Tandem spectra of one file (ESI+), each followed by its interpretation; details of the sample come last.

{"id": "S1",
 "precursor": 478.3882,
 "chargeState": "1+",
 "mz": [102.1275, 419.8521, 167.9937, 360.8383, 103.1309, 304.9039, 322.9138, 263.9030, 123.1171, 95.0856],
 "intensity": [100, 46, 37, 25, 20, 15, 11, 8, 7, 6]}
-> By mass alone: 123.1171 C9H15+, 102.1275 C6H16N+, 95.0856 C7H11+. Elutes at 4536 s.

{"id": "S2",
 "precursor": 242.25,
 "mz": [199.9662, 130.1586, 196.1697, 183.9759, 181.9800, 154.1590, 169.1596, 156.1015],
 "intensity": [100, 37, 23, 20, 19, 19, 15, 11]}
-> Unknown. Elutes at 4918 s.

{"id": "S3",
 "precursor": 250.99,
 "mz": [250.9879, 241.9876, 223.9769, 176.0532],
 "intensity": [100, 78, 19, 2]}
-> Likely inorganic or metal-containing ion. Elutes at 4911 s.

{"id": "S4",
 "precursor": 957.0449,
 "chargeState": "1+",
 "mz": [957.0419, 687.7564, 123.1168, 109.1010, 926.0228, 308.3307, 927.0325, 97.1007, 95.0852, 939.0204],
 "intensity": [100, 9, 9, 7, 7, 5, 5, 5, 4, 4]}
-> By mass alone: 123.1168 C9H15+, 109.1010 C8H13+, 97.1007 C7H13+, 95.0852 C7H11+. Elutes at 4616 s.

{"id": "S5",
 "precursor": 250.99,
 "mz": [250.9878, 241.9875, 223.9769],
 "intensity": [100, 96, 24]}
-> Likely inorganic or metal-containing ion. Elutes at 4837 s.

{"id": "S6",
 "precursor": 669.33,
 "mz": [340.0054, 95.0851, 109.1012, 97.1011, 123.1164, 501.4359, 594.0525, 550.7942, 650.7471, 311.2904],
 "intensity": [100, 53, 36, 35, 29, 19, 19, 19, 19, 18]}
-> By mass alone: 123.1164 C9H15+, 109.1012 C8H13+, 97.1011 C7H13+, 95.0851 C7H11+. Elutes at 4559 s.

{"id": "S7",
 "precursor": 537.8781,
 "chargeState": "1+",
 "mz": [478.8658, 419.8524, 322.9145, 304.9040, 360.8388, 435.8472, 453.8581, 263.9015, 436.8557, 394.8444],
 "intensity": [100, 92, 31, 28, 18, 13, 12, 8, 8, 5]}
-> Likely inorganic or metal-containing ion. Elutes at 4814 s.

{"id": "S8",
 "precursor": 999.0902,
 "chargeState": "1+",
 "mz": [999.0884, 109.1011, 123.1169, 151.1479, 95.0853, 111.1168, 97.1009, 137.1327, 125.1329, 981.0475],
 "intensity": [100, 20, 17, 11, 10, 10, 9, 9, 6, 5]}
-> By mass alone: 151.1479 C11H19+, 137.1327 C10H17+, 125.1329 C9H17+, 123.1169 C9H15+, 111.1168 C8H15+, 109.1011 C8H13+, 97.1009 C7H13+, 95.0853 C7H11+. Elutes at 4595 s.

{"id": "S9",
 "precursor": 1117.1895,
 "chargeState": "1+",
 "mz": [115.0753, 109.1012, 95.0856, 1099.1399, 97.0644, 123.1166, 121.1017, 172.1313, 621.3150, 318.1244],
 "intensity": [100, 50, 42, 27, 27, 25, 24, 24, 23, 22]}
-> By mass alone: 123.1166 C9H15+, 121.1017 C9H13+, 115.0753 C6H11O2+, 109.1012 C8H13+, 95.0856 C7H11+. Elutes at 4588 s.

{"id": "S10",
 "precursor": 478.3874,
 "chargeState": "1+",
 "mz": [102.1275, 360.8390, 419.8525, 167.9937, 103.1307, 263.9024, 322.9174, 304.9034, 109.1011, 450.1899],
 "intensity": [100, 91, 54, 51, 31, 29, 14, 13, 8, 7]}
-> By mass alone: 109.1011 C8H13+, 102.1275 C6H16N+. Elutes at 4603 s.

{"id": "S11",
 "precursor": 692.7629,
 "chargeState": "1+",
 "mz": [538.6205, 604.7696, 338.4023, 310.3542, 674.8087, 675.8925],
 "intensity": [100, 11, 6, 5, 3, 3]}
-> Likely inorganic or metal-containing ion. Elutes at 4666 s.

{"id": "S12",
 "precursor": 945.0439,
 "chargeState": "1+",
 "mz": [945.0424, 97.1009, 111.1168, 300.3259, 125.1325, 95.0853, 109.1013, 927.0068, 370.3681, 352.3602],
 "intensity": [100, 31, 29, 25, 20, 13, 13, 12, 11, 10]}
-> By mass alone: 125.1325 C9H17+, 111.1168 C8H15+, 109.1013 C8H13+, 97.1009 C7H13+, 95.0853 C7H11+. Elutes at 4548 s.

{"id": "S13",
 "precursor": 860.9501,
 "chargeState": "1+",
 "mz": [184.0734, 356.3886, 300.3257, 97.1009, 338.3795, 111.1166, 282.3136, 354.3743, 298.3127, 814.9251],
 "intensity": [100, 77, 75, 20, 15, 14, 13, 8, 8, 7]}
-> By mass alone: 111.1166 C8H15+, 97.1009 C7H13+. Elutes at 4547 s.

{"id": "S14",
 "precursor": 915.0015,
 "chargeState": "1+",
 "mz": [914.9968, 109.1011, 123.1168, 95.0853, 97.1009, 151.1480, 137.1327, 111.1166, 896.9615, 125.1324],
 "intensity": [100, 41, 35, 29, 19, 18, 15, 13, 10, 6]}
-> By mass alone: 151.1480 C11H19+, 137.1327 C10H17+, 125.1324 C9H17+, 123.1168 C9H15+, 111.1166 C8H15+, 109.1011 C8H13+, 97.1009 C7H13+, 95.0853 C7H11+. Elutes at 4522 s.

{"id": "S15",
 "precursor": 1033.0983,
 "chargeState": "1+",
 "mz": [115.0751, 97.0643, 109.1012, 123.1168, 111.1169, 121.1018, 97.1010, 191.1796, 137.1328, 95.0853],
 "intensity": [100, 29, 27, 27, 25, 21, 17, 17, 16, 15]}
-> By mass alone: 137.1328 C10H17+, 123.1168 C9H15+, 121.1018 C9H13+, 111.1169 C8H15+, 109.1012 C8H13+, 97.1010 C7H13+, 95.0853 C7H11+. Elutes at 4516 s.

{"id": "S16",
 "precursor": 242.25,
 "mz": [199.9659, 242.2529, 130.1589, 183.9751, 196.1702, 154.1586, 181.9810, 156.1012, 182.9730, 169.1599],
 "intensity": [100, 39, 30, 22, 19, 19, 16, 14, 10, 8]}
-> Not annotated. Elutes at 4982 s.

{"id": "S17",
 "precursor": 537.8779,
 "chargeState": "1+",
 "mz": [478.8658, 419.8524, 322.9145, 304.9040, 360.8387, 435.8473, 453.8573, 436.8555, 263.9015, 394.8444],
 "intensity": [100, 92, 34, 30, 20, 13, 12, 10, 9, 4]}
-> Likely inorganic or metal-containing ion. Elutes at 4944 s.

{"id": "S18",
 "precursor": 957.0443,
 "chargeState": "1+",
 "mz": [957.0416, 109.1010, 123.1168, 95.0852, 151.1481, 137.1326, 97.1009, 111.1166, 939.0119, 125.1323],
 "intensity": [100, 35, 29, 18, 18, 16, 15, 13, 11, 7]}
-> By mass alone: 151.1481 C11H19+, 137.1326 C10H17+, 125.1323 C9H17+, 123.1168 C9H15+, 111.1166 C8H15+, 109.1010 C8H13+, 97.1009 C7H13+, 95.0852 C7H11+. Elutes at 4557 s.

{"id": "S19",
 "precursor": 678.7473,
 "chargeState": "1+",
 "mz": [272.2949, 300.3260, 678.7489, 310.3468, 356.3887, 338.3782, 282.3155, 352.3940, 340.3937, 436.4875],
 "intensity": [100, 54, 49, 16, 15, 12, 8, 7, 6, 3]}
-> No confident match or formula. Elutes at 4533 s.

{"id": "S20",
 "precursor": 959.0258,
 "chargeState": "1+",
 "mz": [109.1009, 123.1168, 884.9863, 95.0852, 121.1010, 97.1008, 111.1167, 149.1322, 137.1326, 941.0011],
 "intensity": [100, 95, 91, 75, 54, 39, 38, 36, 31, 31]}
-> By mass alone: 149.1322 C11H17+, 137.1326 C10H17+, 123.1168 C9H15+, 121.1010 C9H13+, 111.1167 C8H15+, 109.1009 C8H13+, 97.1008 C7H13+, 95.0852 C7H11+. Elutes at 4495 s.

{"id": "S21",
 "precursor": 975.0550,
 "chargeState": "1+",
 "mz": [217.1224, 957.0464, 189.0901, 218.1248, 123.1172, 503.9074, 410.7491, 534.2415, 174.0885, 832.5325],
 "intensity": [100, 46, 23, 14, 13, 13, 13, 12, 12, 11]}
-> By mass alone: 123.1172 C9H15+. Elutes at 4494 s.

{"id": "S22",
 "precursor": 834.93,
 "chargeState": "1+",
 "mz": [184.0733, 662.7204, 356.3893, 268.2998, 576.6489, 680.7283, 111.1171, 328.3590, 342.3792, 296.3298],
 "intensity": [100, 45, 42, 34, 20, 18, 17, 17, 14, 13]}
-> By mass alone: 111.1171 C8H15+. Elutes at 4523 s.

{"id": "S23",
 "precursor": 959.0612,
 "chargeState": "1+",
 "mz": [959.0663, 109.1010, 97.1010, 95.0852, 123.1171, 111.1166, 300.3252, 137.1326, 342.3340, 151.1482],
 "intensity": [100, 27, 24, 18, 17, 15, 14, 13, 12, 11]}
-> By mass alone: 151.1482 C11H19+, 137.1326 C10H17+, 123.1171 C9H15+, 111.1166 C8H15+, 109.1010 C8H13+, 97.1010 C7H13+, 95.0852 C7H11+. Elutes at 4567 s.

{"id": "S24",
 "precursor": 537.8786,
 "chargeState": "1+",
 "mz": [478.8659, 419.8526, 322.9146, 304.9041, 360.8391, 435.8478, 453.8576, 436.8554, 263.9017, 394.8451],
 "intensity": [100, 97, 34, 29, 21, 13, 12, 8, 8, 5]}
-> Likely inorganic or metal-containing ion. Elutes at 4750 s.

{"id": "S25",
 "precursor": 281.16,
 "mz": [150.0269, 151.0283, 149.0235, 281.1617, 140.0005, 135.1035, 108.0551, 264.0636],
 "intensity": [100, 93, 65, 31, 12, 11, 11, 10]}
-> By mass alone: 108.0551 C5H6N3+. Elutes at 4980 s.

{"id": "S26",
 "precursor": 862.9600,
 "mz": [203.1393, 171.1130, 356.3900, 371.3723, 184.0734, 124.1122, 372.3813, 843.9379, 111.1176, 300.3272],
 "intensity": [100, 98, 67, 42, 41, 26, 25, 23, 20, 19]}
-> By mass alone: 124.1122 C8H14N+, 111.1176 C8H15+. Elutes at 4487 s.

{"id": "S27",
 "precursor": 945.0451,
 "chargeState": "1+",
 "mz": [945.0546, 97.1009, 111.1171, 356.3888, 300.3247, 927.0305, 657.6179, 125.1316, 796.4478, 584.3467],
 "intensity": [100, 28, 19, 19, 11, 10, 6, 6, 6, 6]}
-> By mass alone: 125.1316 C9H17+, 111.1171 C8H15+, 97.1009 C7H13+. Elutes at 4620 s.

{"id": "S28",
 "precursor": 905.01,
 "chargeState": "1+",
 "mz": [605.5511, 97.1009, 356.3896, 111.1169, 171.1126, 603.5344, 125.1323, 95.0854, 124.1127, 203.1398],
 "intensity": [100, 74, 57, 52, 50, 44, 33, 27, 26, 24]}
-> By mass alone: 125.1323 C9H17+, 124.1127 C8H14N+, 111.1169 C8H15+, 97.1009 C7H13+, 95.0854 C7H11+. Elutes at 4526 s.

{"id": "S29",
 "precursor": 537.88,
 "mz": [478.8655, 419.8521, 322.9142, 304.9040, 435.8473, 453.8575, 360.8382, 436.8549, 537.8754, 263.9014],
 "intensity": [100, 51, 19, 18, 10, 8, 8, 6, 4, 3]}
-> Likely inorganic or metal-containing ion. Elutes at 4626 s.

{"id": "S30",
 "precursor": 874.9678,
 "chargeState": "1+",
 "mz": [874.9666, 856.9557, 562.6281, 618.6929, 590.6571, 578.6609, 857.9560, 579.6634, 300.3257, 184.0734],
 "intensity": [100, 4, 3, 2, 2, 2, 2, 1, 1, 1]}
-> No confident match or formula. Elutes at 4501 s.

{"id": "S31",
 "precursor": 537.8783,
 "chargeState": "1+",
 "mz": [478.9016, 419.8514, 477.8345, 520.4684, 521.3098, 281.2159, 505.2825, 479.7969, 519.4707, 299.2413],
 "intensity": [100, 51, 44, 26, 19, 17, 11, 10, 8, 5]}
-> Likely inorganic or metal-containing ion. A better scan would help confirm this. Elutes at 4881 s.

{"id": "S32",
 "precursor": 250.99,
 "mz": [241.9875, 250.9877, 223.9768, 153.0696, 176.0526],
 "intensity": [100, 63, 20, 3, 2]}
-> Likely inorganic or metal-containing ion. Elutes at 4973 s.

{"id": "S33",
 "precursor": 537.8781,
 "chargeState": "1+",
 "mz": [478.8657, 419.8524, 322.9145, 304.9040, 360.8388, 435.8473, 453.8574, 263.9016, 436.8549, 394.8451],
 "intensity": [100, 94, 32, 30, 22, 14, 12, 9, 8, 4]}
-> Likely inorganic or metal-containing ion. Elutes at 4685 s.

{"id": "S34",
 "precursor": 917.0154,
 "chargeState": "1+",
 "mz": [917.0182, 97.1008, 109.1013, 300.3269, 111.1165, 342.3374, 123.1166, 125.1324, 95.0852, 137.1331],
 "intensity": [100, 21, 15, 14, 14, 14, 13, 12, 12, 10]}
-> By mass alone: 137.1331 C10H17+, 125.1324 C9H17+, 123.1166 C9H15+, 111.1165 C8H15+, 109.1013 C8H13+, 97.1008 C7H13+, 95.0852 C7H11+. Elutes at 4534 s.

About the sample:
Source: Homo sapiens
MS platform: LTQ Orbitrap Velos
Preparation in this study: MPLEx chloroform/methanol extraction, lipid (organic) phase analysed by LC-MS/MS on LTQ Orbitrap Velos, HSS T3 column, positive mode.
Run details: time: 48 h; extract: MPLEx chloroform phase (lipids); material: primary human microvascular endothelial cells; treatment: icMERS-CoV infection; method: lipidomics, positive mode, HSS T3 column, LTQ Orbitrap Velos
Data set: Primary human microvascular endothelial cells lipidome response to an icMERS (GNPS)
